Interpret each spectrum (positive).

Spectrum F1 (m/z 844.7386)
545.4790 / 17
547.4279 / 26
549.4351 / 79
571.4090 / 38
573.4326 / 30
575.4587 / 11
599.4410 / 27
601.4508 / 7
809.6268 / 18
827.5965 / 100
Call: Best ion formula, uncertain: C53H98NO6+. A better scan would help confirm this. Much of the strong signal is not assigned to this ion. RT = 1605 s

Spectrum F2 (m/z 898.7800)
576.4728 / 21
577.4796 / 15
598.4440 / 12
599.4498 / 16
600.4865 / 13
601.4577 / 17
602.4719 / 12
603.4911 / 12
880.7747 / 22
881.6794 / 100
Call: Best ion formula, uncertain: C57H102NO6+. The selected precursor is its M+2 isotope peak. RT = 1612 s

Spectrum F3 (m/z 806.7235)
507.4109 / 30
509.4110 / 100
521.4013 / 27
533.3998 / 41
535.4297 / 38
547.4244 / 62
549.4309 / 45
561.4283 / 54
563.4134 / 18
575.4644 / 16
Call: Best ion formula, uncertain: C50H96NO6+. A better scan would help confirm this. Much of the strong signal is not assigned to this ion. RT = 1611 s

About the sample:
Source: Homo sapiens
Instrument: LTQ Velos ETD
Run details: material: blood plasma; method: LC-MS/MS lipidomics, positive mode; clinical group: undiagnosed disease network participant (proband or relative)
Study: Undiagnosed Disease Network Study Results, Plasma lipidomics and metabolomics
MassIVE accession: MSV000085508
